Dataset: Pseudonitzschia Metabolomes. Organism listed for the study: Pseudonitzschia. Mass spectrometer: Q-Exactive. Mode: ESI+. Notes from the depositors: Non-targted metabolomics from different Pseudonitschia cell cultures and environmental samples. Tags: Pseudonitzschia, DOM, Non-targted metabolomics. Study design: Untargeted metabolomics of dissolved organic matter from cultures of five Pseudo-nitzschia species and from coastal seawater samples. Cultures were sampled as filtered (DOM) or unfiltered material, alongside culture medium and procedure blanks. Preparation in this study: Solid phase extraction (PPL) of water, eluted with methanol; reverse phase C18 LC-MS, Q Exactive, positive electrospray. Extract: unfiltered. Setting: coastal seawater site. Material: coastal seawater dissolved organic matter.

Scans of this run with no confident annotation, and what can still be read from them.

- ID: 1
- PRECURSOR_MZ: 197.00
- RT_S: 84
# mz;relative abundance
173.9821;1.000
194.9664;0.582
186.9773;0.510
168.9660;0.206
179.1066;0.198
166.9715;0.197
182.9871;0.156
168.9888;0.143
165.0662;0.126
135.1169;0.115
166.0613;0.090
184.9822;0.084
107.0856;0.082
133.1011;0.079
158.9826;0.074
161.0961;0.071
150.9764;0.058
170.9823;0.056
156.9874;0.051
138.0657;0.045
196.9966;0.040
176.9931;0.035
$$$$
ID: Reads as inorganic or metal-containing ion. This scan alone may not settle the call. Confidence 0.78.

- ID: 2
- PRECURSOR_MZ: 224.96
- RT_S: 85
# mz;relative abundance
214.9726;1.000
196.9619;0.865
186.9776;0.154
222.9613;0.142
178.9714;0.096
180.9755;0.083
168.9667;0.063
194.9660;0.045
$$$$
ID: Reads as inorganic or metal-containing ion. Confidence 0.80.

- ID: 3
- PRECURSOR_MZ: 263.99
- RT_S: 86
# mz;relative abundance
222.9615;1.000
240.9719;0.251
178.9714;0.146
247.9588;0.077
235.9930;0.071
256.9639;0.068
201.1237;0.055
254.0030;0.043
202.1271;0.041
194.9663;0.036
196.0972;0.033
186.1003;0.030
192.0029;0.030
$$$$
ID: Reads as inorganic or metal-containing ion. Confidence 0.80.

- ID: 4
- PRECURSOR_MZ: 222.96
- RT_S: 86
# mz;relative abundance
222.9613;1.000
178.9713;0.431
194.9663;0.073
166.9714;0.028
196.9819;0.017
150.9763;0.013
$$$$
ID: Reads as inorganic or metal-containing ion. Confidence 0.80.

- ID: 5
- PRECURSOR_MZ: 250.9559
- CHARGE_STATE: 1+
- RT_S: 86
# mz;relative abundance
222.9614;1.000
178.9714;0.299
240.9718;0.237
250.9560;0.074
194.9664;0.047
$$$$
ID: Reads as inorganic or metal-containing ion. Confidence 0.80.

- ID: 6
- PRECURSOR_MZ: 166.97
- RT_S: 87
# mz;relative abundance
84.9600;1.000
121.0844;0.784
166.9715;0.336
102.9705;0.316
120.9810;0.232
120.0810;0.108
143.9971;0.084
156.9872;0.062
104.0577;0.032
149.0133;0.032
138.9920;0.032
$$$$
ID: Reads as inorganic or metal-containing ion. This scan alone may not settle the call. Confidence 0.78.

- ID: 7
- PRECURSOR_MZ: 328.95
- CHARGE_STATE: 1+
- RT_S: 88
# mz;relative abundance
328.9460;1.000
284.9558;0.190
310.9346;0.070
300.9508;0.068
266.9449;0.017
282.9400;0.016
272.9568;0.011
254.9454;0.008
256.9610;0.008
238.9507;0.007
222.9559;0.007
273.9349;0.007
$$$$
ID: Reads as inorganic or metal-containing ion. Confidence 0.80.

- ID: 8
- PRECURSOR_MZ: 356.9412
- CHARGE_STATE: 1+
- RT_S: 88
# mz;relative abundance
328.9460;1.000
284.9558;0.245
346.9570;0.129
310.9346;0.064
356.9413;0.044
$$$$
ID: Reads as inorganic or metal-containing ion. Confidence 0.80.
